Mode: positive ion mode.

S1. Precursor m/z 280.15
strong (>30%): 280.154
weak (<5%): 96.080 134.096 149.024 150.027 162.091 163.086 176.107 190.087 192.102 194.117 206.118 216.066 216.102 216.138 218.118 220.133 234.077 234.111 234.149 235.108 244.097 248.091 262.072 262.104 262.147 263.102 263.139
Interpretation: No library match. Formula: undetermined. Fragments with one fitting formula: 96.080 C6H10N+. Retention 1.4 min.

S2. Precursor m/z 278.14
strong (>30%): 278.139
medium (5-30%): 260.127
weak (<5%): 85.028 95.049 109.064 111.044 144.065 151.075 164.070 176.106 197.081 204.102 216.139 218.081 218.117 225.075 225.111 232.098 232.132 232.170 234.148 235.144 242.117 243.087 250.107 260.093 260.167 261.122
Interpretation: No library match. Formula: undetermined. Fragments with one fitting formula: 144.065 C6H10NO3+, 111.044 C6H7O2+, 109.064 C7H9O+, 95.049 C6H7O+, 85.028 C4H5O2+. Retention 1.4 min.

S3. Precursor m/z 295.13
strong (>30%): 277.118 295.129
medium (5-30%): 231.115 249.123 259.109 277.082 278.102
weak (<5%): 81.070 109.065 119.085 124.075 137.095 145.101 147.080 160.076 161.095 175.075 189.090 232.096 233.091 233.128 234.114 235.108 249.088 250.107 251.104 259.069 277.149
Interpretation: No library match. Formula: undetermined. Fragments with one fitting formula: 119.085 C9H11+. Retention 1.4 min.

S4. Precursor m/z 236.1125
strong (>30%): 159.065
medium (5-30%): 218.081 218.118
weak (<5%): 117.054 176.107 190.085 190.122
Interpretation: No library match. Formula: undetermined. Fragments with one fitting formula: 159.065 C7H11O4+. Retention 1.4 min.

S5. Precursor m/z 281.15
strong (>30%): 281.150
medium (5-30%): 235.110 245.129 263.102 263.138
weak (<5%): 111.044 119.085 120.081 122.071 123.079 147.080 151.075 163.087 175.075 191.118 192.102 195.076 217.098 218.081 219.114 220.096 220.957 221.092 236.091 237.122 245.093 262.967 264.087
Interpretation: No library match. Formula: undetermined. Fragments with one fitting formula: 122.071 C6H8N3+, 120.081 C8H10N+, 119.085 C9H11+, 111.044 C6H7O2+. Retention 1.5 min.

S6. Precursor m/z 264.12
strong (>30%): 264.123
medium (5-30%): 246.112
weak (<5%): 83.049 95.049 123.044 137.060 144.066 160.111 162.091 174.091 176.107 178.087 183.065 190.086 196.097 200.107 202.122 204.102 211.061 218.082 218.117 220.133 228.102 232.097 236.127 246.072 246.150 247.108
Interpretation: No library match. Formula: undetermined. Fragments with one fitting formula: 144.066 C6H10NO3+, 137.060 C8H9O2+, 123.044 C7H7O2+, 95.049 C6H7O+, 83.049 C5H7O+. Retention 1.5 min.

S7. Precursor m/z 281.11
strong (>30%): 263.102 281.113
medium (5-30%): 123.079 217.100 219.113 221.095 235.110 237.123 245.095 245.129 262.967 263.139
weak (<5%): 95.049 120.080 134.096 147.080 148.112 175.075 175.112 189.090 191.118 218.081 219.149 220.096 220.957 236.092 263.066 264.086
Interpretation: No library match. Formula: undetermined. Fragments with one fitting formula: 120.080 C8H10N+, 95.049 C6H7O+. Retention 1.5 min.

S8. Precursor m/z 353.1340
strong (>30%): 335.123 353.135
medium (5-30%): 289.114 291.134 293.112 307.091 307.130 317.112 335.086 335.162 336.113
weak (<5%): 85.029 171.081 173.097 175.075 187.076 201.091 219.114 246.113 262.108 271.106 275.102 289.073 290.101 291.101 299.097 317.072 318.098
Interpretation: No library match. Formula: undetermined. Fragments with one fitting formula: 85.029 C4H5O2+. Retention 1.5 min.

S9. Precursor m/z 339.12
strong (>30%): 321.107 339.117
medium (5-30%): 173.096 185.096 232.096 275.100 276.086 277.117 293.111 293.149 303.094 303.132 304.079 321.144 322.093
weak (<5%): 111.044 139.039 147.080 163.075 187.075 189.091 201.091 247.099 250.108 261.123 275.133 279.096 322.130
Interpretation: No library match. Formula: undetermined. Fragments with one fitting formula: 139.039 C7H7O3+, 111.044 C6H7O2+. Retention 1.5 min.

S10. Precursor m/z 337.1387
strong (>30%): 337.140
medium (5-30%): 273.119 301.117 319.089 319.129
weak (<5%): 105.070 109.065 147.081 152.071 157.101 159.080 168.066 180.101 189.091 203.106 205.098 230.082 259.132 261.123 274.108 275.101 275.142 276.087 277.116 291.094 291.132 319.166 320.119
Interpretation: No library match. Formula: undetermined. Fragments with one fitting formula: 168.066 C8H10NO3+, 157.101 C12H13+, 152.071 C8H10NO2+, 109.065 C7H9O+, 105.070 C8H9+. Retention 1.5 min.

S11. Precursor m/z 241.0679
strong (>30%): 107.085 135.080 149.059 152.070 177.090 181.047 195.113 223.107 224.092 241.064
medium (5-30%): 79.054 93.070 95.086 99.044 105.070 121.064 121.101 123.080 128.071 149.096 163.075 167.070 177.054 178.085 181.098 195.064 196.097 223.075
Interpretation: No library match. Formula: undetermined. Fragments with one fitting formula: 99.044 C5H7O2+, 79.054 C6H7+. Retention 1.5 min.

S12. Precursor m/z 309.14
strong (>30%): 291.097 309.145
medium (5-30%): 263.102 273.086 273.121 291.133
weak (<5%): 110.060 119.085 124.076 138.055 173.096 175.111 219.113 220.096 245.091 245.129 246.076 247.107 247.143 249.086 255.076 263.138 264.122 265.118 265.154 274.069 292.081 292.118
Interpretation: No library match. Formula: undetermined. Fragments with one fitting formula: 119.085 C9H11+, 110.060 C6H8NO+. Retention 1.5 min.

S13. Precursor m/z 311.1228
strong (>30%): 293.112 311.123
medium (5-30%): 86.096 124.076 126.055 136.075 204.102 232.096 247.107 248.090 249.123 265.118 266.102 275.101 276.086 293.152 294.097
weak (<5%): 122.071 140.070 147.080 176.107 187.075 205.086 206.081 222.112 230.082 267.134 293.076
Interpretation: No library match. Formula: undetermined. Fragments with one fitting formula: 140.070 C7H10NO2+, 136.075 C8H10NO+, 126.055 C6H8NO2+, 124.076 C7H10NO+, 122.071 C6H8N3+, 86.096 C5H12N+. Often a marker: 86.096 (leucine or isoleucine immonium); isomers are possible. Retention 1.6 min.

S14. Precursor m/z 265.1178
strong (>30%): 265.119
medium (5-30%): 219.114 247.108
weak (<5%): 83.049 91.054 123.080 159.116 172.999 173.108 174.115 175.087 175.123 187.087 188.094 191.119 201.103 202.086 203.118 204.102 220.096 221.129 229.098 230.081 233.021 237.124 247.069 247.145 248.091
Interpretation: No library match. Formula: undetermined. Fragments with one fitting formula: 173.108 C11H13N2+, 159.116 C12H15+. Retention 1.6 min.

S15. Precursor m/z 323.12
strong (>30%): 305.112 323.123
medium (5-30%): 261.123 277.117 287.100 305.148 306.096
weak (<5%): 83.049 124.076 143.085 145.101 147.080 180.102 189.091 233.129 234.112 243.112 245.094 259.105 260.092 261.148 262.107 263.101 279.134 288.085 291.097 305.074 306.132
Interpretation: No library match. Formula: undetermined. Fragments with one fitting formula: 143.085 C11H11+, 124.076 C7H10NO+, 83.049 C5H7O+. Retention 1.6 min.
